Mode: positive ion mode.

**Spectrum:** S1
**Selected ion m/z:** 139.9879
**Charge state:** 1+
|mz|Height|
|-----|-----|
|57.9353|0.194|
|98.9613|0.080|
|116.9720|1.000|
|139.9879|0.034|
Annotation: Likely inorganic or metal-containing ion. A better scan would help confirm this. (p = 0.78). It comes off at 454 s.

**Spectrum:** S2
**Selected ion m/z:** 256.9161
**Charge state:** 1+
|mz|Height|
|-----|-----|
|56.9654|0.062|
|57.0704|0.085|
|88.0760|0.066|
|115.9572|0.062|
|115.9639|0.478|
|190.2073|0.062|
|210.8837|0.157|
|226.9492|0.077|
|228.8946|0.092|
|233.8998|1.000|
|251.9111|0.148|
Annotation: Likely inorganic or metal-containing ion. (p = 0.80). It comes off at 456 s.

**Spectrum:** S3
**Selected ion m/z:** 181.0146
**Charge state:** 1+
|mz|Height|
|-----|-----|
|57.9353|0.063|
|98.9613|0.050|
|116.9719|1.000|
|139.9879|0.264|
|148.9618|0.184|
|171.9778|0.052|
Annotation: Likely inorganic or metal-containing ion. (p = 0.80). It comes off at 438 s.

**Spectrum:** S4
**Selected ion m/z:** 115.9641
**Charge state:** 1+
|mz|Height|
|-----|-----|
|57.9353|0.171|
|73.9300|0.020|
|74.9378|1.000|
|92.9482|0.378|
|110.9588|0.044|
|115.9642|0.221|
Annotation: Likely inorganic or metal-containing ion. (p = 0.80). It comes off at 452 s.

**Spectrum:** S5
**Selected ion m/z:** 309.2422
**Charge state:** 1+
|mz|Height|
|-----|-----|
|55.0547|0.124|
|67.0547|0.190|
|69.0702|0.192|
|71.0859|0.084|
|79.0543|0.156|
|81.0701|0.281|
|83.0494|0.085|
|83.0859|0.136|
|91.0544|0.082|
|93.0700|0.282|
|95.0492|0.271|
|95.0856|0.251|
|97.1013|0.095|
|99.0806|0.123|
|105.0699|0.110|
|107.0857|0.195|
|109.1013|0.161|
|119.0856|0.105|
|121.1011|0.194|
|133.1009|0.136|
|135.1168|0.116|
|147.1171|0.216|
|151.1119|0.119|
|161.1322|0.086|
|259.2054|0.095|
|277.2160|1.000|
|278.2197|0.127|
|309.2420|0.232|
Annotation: Losses from the precursor: CH4O to 277.2160. Probably FA 18:3;O methyl ester, C19H32O3, as [M+H]+. (p = 0.73). It comes off at 443 s.

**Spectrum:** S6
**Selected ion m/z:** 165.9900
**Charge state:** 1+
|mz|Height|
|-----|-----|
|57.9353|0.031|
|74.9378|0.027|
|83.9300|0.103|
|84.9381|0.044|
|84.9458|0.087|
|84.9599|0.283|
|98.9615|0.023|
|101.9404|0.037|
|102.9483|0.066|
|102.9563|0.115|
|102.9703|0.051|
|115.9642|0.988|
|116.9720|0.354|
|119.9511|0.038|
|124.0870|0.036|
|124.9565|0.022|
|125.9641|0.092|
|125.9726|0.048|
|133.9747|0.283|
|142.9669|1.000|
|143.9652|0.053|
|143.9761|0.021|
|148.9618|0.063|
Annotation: Likely inorganic or metal-containing ion. (p = 0.80). It comes off at 448 s.

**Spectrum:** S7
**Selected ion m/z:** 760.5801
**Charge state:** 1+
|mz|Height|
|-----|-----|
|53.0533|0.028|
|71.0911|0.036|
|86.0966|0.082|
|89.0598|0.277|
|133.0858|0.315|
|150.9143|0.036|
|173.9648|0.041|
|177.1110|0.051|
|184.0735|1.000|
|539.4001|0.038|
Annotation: Small ions: 133.0858 C6H13O3+, 89.0598 C4H9O2+, 86.0966 C5H12N+. Often a marker: 133.0858 (polyethylene glycol unit), 89.0598 (polyethylene glycol unit); isomers are possible. No confident formula. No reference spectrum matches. It comes off at 455 s.

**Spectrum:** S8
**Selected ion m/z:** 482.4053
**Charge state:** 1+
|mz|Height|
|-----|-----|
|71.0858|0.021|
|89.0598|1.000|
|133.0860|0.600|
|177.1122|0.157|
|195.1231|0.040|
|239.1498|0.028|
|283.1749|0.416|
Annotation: C25H56NO7+; most likely C25H52O7 as [M+NH4]+. No structure assigned. Class: Organooxygen compounds. (p = 0.89). It comes off at 443 s.
Structure candidates for C25H52O7 [M+NH4]+, most likely first: CCCCCCCCCCCCCOCCOCCOCCOCCOCCOCCO 0.27 | CCCCCCCCCCCC(C)OCCOCCOCCOCCOCCOCCO (in silico) 0.08 | other 0.65

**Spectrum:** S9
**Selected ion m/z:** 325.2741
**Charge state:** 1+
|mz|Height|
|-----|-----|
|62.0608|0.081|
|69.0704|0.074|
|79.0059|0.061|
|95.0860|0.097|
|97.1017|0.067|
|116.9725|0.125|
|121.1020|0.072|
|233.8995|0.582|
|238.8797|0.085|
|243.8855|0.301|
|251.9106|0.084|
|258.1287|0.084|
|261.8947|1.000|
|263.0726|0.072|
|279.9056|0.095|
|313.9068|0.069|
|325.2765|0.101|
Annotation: Best ion formula, uncertain: C20H37O3+. A better scan would help confirm this. Some main peaks are unassigned, so the spectrum may be mixed. It comes off at 448 s.

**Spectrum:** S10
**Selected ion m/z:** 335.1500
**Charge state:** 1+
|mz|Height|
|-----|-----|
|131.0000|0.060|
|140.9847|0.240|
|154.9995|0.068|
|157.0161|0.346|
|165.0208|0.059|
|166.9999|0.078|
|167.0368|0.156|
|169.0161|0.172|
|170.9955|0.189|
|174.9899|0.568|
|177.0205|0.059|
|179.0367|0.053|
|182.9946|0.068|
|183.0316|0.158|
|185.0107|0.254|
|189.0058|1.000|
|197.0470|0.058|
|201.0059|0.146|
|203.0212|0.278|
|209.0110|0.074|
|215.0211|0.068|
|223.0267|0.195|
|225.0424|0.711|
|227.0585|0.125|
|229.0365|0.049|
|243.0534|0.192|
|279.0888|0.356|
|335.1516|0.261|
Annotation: Likely nickel adduct ion: NiC16H27N3O+. (p = 0.84). It comes off at 450 s.

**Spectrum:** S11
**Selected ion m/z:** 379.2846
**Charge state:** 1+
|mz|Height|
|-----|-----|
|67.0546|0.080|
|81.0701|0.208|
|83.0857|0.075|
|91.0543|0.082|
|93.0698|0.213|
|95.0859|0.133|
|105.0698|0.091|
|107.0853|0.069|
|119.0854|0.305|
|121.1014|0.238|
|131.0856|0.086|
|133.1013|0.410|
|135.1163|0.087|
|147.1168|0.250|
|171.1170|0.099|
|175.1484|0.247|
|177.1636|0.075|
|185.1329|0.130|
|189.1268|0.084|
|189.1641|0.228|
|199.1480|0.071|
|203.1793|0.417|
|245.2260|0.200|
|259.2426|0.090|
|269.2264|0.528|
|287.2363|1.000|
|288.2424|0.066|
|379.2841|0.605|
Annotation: C23H39O4+; most likely C23H38O4 as [M+H]+. No structure assigned. (p = 0.97). It comes off at 443 s.

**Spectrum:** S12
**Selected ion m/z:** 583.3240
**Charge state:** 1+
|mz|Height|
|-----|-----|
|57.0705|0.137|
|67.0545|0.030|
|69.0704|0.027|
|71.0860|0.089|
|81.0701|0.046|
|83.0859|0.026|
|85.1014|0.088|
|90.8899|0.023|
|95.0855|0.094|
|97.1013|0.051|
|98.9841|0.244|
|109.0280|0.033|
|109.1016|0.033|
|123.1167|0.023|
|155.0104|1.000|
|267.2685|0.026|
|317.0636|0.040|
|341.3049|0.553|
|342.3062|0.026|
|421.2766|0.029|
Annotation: Probably LPI 18:0, C27H53O12P, as [M+H-H2O]+. (p = 0.82). It comes off at 453 s.

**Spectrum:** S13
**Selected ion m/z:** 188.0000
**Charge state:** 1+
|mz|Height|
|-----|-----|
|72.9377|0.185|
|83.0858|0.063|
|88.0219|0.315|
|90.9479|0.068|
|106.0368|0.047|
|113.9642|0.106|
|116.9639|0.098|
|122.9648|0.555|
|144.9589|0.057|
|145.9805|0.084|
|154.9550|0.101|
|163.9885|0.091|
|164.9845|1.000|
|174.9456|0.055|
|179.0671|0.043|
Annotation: Likely inorganic or metal-containing ion. (p = 0.80). It comes off at 447 s.

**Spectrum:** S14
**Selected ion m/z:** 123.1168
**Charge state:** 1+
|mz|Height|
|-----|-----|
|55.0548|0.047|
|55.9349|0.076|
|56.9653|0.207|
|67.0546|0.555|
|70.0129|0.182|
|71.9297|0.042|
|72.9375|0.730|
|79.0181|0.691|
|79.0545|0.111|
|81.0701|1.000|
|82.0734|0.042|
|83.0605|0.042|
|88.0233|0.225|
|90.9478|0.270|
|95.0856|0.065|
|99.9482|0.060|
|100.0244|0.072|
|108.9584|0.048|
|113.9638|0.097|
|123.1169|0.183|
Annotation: Losses from the precursor: C3H6 to 81.0701, C4H8 to 67.0546. The ion is C9H15+. It comes off at 439 s.

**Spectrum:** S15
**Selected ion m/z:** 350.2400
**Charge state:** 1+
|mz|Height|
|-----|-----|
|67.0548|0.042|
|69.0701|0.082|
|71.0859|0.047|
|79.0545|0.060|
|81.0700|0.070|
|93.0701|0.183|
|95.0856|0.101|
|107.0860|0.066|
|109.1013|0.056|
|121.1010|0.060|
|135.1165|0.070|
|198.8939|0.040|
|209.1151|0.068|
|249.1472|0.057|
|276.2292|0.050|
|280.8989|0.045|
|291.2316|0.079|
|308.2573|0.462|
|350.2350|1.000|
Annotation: Small ions: 135.1165 C10H15+, 121.1010 C9H13+, 107.0860 C8H11+, 95.0856 C7H11+, 93.0701 C7H9+, 81.0700 C6H9+, 79.0545 C6H7+, 69.0701 C5H9+. No confident formula. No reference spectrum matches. It comes off at 444 s.

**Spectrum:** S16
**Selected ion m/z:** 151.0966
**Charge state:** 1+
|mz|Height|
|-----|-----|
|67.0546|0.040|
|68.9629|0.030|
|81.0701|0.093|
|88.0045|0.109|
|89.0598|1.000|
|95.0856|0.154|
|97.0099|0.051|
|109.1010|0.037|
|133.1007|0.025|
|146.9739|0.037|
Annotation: [M+H]+ of C6H14O4, probably Triethylene glycol, OCCOCCOCCO. Class: Organooxygen compounds. (p = 0.82). It comes off at 448 s.
Structure candidates for C6H14O4 [M+H]+, most likely first: Triethylene glycol, OCCOCCOCCO 0.82 | other 0.18

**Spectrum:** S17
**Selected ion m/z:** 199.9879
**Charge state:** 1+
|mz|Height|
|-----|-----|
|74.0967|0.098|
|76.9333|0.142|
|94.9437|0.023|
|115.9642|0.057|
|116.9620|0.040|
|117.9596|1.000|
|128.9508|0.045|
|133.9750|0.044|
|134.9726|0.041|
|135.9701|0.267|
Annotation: Likely inorganic or metal-containing ion. (p = 0.80). It comes off at 451 s.

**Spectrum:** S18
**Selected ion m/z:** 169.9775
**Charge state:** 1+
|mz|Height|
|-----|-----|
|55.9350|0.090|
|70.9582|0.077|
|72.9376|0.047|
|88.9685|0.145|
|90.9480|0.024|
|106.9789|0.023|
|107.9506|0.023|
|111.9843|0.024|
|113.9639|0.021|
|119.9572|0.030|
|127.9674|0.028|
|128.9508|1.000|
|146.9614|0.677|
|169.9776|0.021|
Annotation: Likely inorganic or metal-containing ion. (p = 0.80). It comes off at 449 s.

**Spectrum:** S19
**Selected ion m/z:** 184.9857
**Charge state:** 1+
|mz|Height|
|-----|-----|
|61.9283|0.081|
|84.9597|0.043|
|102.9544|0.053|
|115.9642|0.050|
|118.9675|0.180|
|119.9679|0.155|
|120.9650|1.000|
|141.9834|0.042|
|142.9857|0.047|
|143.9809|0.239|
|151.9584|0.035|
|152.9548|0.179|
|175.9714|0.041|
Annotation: Likely inorganic or metal-containing ion. (p = 0.80). It comes off at 448 s.

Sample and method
Organism or sample type: Mus musculus
Mass spectrometer: Q Exactive
Sex: female
Material: ovary
Extract: methanol-water (1:1)
Method: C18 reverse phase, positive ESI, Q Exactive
Dataset: ABX 3D Mouse Plates 17-21
